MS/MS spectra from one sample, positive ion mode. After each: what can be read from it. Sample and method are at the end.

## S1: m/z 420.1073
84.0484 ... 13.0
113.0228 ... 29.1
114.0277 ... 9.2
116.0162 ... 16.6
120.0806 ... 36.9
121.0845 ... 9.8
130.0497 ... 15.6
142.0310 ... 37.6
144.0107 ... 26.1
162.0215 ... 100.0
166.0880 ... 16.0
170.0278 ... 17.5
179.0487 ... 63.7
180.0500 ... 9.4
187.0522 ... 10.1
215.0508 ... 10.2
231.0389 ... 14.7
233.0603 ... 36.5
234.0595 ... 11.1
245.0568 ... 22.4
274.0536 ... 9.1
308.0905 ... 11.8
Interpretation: Likely formula C15H21N3O9S ([M+H]+, ion C15H22N3O9S+). Confidence 0.89. Elutes at 1.0 min.
Annotated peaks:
- 308.0905 C10H18N3O6S+ loss of C5H4O3
- 245.0568 C12H9N2O4+ loss of C3H13NO5S
- 231.0389 C11H7N2O4+ loss of C4H15NO5S
- 187.0522 C7H11N2O2S+
- 170.0278 C7H8NO2S+
- 162.0215 C5H8NO3S+
- 144.0107 C5H6NO2S+
- 142.0310 C6H8NOS+
- 130.0497 C5H8NO3+
- 116.0162 C4H6NOS+
- 113.0228 C5H5O3+

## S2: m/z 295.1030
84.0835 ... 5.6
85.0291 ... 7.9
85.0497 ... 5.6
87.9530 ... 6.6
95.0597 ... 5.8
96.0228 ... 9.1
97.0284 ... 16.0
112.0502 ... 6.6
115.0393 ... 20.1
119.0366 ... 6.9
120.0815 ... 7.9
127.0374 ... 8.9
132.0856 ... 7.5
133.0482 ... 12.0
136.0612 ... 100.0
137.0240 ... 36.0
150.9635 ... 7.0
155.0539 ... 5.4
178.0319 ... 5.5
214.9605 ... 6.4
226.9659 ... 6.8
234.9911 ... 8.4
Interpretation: Neutral losses: C6H12O6 to 115.0393. Low-mass fragments fit 115.0393 C5H7O3+, 85.0291 C4H5O2+. Formula candidates: C12H15N4O5+ (69% of fragment height). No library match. Elutes at 3.7 min.

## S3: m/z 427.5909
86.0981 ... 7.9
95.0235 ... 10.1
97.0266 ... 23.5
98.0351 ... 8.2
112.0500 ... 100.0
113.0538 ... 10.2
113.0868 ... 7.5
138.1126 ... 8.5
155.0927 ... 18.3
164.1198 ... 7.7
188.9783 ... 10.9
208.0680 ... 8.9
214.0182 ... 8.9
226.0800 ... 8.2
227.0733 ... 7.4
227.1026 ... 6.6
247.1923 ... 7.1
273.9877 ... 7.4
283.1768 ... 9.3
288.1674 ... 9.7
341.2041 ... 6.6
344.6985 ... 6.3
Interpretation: Low-mass fragments fit 95.0235 C4H3N2O+. No formula scored well. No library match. Elutes at 2.9 min.

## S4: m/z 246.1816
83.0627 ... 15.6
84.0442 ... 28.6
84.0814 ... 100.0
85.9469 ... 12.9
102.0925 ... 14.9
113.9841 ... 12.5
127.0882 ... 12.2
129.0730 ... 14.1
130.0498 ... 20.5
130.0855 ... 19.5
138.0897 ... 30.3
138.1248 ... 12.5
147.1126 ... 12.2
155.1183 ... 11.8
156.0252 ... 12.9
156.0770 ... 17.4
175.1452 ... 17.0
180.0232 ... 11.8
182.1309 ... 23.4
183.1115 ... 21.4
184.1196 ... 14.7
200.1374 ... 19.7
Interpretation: Likely formula C11H23N3O3 ([M+H]+, ion C11H24N3O3+). This scan alone may not settle the call. Confidence 0.77. Elutes at 3.8 min.
Structure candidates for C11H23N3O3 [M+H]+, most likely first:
- Lysylvaline, CC(C)C(NC(=O)C(N)CCCCN)C(=O)O 25%
- Valyllysine, CC(C)C(N)C(=O)NC(CCCCN)C(=O)O 11%
- something else 64%
Annotated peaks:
- 183.1115 C9H15N2O2+ loss of C2H9NO
- 175.1452 C8H19N2O2+ loss of C3H5NO
- 155.1183 C8H15N2O+ loss of C3H9NO2
- 147.1126 C6H15N2O2+ loss of C5H9NO
- 130.0855 C6H12NO2+ loss of C5H12N2O
- 130.0498 C5H8NO3+ loss of C6H16N2
- 102.0925 C5H12NO+ loss of C6H12N2O2
- 84.0814 C5H10N+ loss of C6H14N2O3
- 84.0442 C4H6NO+ loss of C7H18N2O2

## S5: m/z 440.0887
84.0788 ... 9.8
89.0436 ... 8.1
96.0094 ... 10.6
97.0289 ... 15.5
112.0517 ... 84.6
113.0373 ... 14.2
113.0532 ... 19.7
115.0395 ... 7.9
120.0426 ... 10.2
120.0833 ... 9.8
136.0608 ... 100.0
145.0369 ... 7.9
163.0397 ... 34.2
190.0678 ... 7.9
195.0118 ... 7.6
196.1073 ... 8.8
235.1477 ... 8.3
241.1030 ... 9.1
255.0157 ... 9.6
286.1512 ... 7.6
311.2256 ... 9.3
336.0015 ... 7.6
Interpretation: Low-mass fragments fit 115.0395 C5H7O3+. No formula scored well. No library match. Elutes at 3.6 min.

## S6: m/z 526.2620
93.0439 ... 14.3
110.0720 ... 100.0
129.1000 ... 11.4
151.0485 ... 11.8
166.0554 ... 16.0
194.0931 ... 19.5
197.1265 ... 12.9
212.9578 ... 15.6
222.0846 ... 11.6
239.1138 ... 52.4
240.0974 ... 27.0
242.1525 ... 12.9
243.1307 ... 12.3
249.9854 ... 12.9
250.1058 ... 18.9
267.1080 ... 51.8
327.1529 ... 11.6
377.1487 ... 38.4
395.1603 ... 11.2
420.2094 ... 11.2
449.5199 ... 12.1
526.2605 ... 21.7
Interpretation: Likely formula C22H35N7O8 ([M+H]+, ion C22H36N7O8+). This scan alone may not settle the call. Confidence 0.74. Elutes at 2.6 min.
Structure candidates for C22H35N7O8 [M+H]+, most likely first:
- CC(C)CC(NC(=O)C(CCC(N)=O)NC(=O)C(CCC(=O)O)NC(=O)C(N)Cc1cnc[nH]1)C(=O)O (in silico) 7%
- CCC(C)C(NC(=O)C(CCC(N)=O)NC(=O)C(CCC(=O)O)NC(=O)C(N)Cc1cnc[nH]1)C(=O)O (in silico) 4%
- something else 89%
Annotated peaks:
- 526.2605 C22H36N7O8+ precursor
- 420.2094 C16H30N5O8+ loss of C6H6N2
- 243.1307 C6H19N4O6+
- 197.1265 C8H15N5O+•
- 194.0931 C9H12N3O2+
- 110.0720 C5H8N3+
- 93.0439 C5H5N2+

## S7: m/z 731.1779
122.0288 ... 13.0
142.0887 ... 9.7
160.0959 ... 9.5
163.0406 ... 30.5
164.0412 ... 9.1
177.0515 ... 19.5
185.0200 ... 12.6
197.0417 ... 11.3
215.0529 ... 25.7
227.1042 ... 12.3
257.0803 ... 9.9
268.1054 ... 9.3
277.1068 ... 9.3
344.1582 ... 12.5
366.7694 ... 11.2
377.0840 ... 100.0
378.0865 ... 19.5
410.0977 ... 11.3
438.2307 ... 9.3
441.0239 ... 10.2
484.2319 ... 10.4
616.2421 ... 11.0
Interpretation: Tentative composition C32H36NaO18+. Confidence 0.80. Elutes at 3.6 min.
Annotated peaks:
- 277.1068 C15H17O5+
- 227.1042 C13H16NaO2+
- 215.0529 C7H12NaO6+
- 197.0417 C7H10NaO5+
- 185.0200 C9H6NaO3+
- 177.0515 C8H10NaO3+

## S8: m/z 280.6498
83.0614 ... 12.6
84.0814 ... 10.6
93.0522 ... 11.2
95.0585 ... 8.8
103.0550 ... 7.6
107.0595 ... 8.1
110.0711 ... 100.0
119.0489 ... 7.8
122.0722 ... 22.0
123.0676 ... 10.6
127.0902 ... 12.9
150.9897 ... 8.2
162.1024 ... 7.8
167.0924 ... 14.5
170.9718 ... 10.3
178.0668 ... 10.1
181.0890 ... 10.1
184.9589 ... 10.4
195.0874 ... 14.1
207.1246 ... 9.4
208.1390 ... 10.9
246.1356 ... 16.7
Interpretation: No formula scored well. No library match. Elutes at 2.9 min.

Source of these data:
Species: Solanum tuberosum
Acquired on: maXis Impact
Flesh color: White
Strain: Russet Burbank
Material: potato tuber
Treatment: Microwaved
Method: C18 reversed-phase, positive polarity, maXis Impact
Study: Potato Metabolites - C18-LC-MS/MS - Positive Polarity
Tags: Potato metabolites
